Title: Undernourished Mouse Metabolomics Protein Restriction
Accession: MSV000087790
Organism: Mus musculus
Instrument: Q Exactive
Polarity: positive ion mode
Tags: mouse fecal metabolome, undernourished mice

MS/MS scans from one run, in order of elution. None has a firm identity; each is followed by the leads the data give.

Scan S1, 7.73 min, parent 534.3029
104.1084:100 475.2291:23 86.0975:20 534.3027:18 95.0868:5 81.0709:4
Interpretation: Precursor loses C3H9N to 475.2291. Fragments with one fitting formula: 86.0975 C5H12N+.

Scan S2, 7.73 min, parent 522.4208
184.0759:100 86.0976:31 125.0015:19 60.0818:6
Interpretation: Fragments with one fitting formula: 86.0976 C5H12N+, 60.0818 C3H10N+.

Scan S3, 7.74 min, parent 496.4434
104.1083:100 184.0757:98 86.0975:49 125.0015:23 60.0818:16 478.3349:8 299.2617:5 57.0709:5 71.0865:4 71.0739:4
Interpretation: Fragments with one fitting formula: 86.0975 C5H12N+, 60.0818 C3H10N+, 57.0709 C4H9+.

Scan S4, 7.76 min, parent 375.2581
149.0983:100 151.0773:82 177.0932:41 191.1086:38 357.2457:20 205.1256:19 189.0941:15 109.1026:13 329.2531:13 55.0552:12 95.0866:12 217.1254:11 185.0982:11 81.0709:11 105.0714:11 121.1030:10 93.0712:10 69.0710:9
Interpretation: Precursor loses H2O to 357.2457, CH2O2 to 329.2531. Fragments with one fitting formula: 95.0866 C7H11+, 81.0709 C6H9+, 69.0710 C5H9+, 55.0552 C4H7+.

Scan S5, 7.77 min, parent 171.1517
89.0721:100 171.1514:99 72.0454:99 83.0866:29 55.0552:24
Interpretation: Fragments with one fitting formula: 89.0721 C3H9N2O+, 83.0866 C6H11+, 72.0454 C3H6NO+, 55.0552 C4H7+.

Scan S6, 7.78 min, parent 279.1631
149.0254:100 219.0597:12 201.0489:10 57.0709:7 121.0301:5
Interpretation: Fragments with one fitting formula: 57.0709 C4H9+. Ranked ion formulas (unconfirmed): C16H24ClN2+ (53% of fragment height).

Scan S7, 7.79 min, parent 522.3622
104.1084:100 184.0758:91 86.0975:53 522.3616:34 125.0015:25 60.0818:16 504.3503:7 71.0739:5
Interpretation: Fragments with one fitting formula: 86.0975 C5H12N+, 60.0818 C3H10N+.

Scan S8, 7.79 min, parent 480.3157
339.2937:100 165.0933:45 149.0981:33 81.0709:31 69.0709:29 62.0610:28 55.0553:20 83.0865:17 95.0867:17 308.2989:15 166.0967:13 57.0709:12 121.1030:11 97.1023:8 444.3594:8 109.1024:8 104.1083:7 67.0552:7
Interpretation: Ion formula probably C27H46NO4S+. This spectrum alone may not be enough to confirm it. Confidence 0.62.
Peak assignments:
- m/z 165.0933 C7H17O2S+
- m/z 109.1024 C8H13+
- m/z 97.1023 C7H13+
- m/z 95.0867 C7H11+
- m/z 83.0865 C6H11+
- m/z 81.0709 C6H9+
- m/z 69.0709 C5H9+
- m/z 67.0552 C5H7+
- m/z 62.0610 C2H8NO+
- m/z 57.0709 C4H9+
- m/z 55.0553 C4H7+

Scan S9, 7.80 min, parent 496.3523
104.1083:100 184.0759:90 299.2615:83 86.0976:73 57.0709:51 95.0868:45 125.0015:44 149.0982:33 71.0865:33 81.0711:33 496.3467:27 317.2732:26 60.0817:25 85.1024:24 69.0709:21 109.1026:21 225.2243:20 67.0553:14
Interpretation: Fragments with one fitting formula: 95.0868 C7H11+, 86.0976 C5H12N+, 85.1024 C6H13+, 81.0711 C6H9+, 71.0865 C5H11+, 69.0709 C5H9+, 67.0553 C5H7+, 60.0817 C3H10N+, 57.0709 C4H9+.

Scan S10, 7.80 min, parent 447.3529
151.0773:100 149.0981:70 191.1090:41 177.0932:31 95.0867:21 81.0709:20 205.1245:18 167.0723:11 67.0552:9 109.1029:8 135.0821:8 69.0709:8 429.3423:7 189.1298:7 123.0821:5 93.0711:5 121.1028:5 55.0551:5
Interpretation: Fragments with one fitting formula: 95.0867 C7H11+, 93.0711 C7H9+, 81.0709 C6H9+, 69.0709 C5H9+, 67.0552 C5H7+.

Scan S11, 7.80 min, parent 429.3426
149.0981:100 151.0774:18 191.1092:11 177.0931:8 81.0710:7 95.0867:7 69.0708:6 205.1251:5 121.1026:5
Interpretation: Fragments with one fitting formula: 95.0867 C7H11+, 81.0710 C6H9+, 69.0708 C5H9+.

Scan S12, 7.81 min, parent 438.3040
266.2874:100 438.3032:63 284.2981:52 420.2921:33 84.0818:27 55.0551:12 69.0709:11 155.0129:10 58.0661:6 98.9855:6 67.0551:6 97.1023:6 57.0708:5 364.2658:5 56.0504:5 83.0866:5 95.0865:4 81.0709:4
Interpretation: Precursor loses H2O to 420.2921. Fragments with one fitting formula: 97.1023 C7H13+, 84.0818 C5H10N+, 83.0866 C6H11+, 69.0709 C5H9+, 67.0551 C5H7+, 58.0661 C3H8N+, 57.0708 C4H9+, 56.0504 C3H6N+, 55.0551 C4H7+.

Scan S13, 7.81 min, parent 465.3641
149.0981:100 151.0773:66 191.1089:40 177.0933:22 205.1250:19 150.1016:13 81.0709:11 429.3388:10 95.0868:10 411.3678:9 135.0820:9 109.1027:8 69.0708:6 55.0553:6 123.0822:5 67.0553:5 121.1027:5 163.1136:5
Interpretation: Fragments with one fitting formula: 95.0868 C7H11+, 81.0709 C6H9+, 69.0708 C5H9+, 67.0553 C5H7+, 55.0553 C4H7+.

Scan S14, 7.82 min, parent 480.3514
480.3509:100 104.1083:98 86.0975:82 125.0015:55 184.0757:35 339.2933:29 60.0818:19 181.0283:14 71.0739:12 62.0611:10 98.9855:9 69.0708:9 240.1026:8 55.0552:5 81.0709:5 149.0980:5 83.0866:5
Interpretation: Fragments with one fitting formula: 86.0975 C5H12N+, 81.0709 C6H9+, 69.0708 C5H9+, 62.0611 C2H8NO+, 60.0818 C3H10N+, 55.0552 C4H7+.

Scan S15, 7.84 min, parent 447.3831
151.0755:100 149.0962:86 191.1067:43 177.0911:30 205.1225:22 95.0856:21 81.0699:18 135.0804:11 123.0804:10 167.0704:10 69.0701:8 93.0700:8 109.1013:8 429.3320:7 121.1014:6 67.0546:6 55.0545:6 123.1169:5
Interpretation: Ion C29H51O3+, likely [M+H]+ of C29H50O3; structure open. Likely class: Prenol lipids. Confidence 0.78.
Peak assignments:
- m/z 205.1225 C13H17O2+
- m/z 191.1067 C12H15O2+
- m/z 177.0911 C11H13O2+
- m/z 167.0704 C9H11O3+
- m/z 151.0755 C9H11O2+
- m/z 149.0962 C10H13O+
- m/z 135.0804 C9H11O+
- m/z 123.1169 C9H15+
- m/z 123.0804 C8H11O+
- m/z 121.1014 C9H13+
- m/z 109.1013 C8H13+
- m/z 95.0856 C7H11+
- m/z 93.0700 C7H9+
- m/z 81.0699 C6H9+
- m/z 69.0701 C5H9+
- m/z 67.0546 C5H7+
- m/z 55.0545 C4H7+
Ranked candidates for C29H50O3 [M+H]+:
- Tocopherylquinone, CC1=C(C)C(=O)C(CCC(C)(O)CCCC(C)CCCC(C)CCCC(C)C)=C(C)C1=O 30%
- Cc1c(O)c(C)c2c(c1CO)OC(C)(CCCC(C)CCCC(C)CCCC(C)C)CC2 18%
- CC1=C(C)C2=C(CCC(C)(CCCC(C)CCCC(C)CCCC(C)C)O2)C(C)(O)C1=O 11%
- COc1cc2c(c(C)c1C)OC(C)(CCCC(C)CCCC(C)CCCC(C)C)C(O)C2 4%
- something else 37%

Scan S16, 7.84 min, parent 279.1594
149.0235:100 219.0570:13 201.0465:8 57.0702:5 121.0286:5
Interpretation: Likely Dibutyl phthalate, CCCCOC(=O)c1ccccc1C(=O)OCCCC or a close isomer (C16H22O4, [M+H]+). Likely class: Benzene and substituted derivatives. Confidence 0.82.
Peak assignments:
- m/z 149.0235 C8H5O3+
- m/z 121.0286 C7H5O2+
- m/z 57.0702 C4H9+
Ranked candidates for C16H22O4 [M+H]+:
- Dibutyl phthalate, CCCCOC(=O)c1ccccc1C(=O)OCCCC 82%
- Diisobutyl phthalate, CC(C)COC(=O)c1ccccc1C(=O)OCC(C)C 6%
- something else 12%

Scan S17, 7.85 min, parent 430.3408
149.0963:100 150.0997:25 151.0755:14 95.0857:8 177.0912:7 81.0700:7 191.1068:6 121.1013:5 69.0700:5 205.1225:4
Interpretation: Ion formula probably C28H45O3+. What was isolated is the M+1 isotope of that ion. Confidence 0.67.

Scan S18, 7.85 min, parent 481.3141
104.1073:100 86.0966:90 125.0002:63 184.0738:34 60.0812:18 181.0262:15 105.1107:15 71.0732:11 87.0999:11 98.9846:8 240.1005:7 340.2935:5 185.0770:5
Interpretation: Composition C23H47NO7P+; not identified further. Likely class: Glycerophospholipids. What was isolated is the M+1 isotope of that ion. Confidence 0.98.

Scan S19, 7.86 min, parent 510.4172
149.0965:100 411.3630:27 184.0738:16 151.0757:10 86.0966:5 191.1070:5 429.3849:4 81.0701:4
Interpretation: Ranked ion formulas (unconfirmed): C30H56NO5+ (89% of fragment height). Assuming C30H56NO5+: assigned ions: 411.3630 C29H47O+, 191.1070 C12H15O2+, 151.0757 C9H11O2+, 149.0965 C10H13O+, 81.0701 C6H9+.

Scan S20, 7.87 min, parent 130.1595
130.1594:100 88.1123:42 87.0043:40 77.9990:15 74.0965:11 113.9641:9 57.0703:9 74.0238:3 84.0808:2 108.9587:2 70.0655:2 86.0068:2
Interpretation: Composition C8H20N+; not identified further.

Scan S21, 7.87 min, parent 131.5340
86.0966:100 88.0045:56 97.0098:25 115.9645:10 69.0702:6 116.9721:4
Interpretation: Not annotated.

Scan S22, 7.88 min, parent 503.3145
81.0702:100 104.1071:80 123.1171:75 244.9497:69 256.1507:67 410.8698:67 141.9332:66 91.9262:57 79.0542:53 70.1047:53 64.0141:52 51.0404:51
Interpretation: Composition C28H48KO5+; not identified further. Another ion of the same compound would help confirm this.

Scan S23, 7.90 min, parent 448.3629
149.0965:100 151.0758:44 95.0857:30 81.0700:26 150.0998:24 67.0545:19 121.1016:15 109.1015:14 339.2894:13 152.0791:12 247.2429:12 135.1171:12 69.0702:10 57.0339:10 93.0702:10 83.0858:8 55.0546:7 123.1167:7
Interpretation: Tentatively Diglyceryl monooleate, CCCCCCCCC=CCCCCCCCC(=O)OCC(O)COCC(O)CO or a related isomer (C24H46O6, [M+NH4]+). Likely class: Glycerolipids. Confidence 0.52.
Peak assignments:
- m/z 339.2894 C21H39O3+
- m/z 151.0758 C9H11O2+
- m/z 149.0965 C10H13O+
- m/z 135.1171 C10H15+
- m/z 123.1167 C9H15+
- m/z 121.1016 C9H13+
- m/z 109.1015 C8H13+
- m/z 95.0857 C7H11+
- m/z 93.0702 C7H9+
- m/z 83.0858 C6H11+
- m/z 81.0700 C6H9+
- m/z 69.0702 C5H9+
- m/z 67.0545 C5H7+
- m/z 57.0339 C3H5O+
- m/z 55.0546 C4H7+
Ranked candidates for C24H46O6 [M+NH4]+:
- Diglyceryl monooleate, CCCCCCCCC=CCCCCCCCC(=O)OCC(O)COCC(O)CO 28%
- [2-(2,3-dihydroxypropoxy)-3-hydroxypropyl] octadec-9-enoate, CCCCCCCCC=CCCCCCCCC(=O)OCC(CO)OCC(O)CO 9%
- CCCCCCCCC=CCCCCCCCC(=O)OC(CO)COCC(O)CO 6%
- something else 57%

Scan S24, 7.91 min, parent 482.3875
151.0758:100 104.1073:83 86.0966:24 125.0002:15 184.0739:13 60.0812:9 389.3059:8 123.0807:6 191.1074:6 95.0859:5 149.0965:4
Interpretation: Ion formula probably C28H52NO5+. This scan alone may not settle the call. Confidence 0.55.
Peak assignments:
- m/z 389.3059 C25H41O3+
- m/z 191.1074 C12H15O2+
- m/z 184.0739 C9H12O4+•
- m/z 151.0758 C9H11O2+
- m/z 149.0965 C10H13O+
- m/z 123.0807 C8H11O+
- m/z 95.0859 C7H11+

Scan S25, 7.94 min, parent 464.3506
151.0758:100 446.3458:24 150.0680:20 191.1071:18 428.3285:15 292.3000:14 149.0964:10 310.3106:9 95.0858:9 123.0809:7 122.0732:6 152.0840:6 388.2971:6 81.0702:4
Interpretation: Precursor loses 2 H2O to 428.3285. Fragments with one fitting formula: 95.0858 C7H11+. Ranked ion formulas (unconfirmed): C31H46NO2+ (88% of fragment height).
